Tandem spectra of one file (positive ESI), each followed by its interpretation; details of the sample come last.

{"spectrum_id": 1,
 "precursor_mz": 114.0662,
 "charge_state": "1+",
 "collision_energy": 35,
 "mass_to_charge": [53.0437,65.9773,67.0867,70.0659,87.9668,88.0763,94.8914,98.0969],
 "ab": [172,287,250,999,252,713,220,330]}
Tentative composition C4H8N3O+. This scan alone may not settle the call. Some main peaks are unassigned, so the spectrum may be mixed. tR 4.8 min.

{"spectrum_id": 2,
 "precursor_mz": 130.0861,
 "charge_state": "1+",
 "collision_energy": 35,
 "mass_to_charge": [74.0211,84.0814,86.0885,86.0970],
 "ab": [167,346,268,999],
 "label": ["","C5H10N+ (CH2O2 lost)","","C5H12N+ (CO2 lost)"]}
Ion C6H12NO2+, likely [M+H]+ of C6H11NO2; structure open. tR 12.1 min.

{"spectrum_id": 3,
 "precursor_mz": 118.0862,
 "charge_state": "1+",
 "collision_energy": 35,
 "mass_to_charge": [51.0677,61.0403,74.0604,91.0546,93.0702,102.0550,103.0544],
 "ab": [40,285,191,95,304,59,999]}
Ion formula C5H12NO2+; adduct and structure open. This scan alone may not settle the call. Some main peaks are unassigned, so the spectrum may be mixed. tR 4.5 min.

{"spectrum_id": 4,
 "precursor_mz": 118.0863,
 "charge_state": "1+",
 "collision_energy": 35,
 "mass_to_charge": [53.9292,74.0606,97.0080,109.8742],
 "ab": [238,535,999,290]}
Tentative composition C5H12NO2+. Some main peaks are unassigned, so the spectrum may be mixed. tR 18.8 min.

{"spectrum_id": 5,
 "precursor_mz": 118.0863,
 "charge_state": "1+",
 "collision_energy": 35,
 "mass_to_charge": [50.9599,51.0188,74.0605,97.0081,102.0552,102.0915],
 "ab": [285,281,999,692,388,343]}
Ion formula C5H12NO2+; adduct and structure open. tR 15.3 min.

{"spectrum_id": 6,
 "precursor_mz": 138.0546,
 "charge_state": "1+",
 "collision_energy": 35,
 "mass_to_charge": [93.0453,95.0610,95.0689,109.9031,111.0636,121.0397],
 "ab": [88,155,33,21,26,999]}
Tentative composition C7H8NO2+. This scan alone may not settle the call. Some main peaks are unassigned, so the spectrum may be mixed. tR 5.2 min.

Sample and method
Sample origin: Mus musculus
Mass spectrometer: Thermo Q Exactive Orbitrap
Health: normal pregnancy (euglycemic)
Time: embryonic day 15
Treatment: 13C-glucose infusion of dam for 3 hours
Material: maternal serum
Genotype: wild type dam
Project: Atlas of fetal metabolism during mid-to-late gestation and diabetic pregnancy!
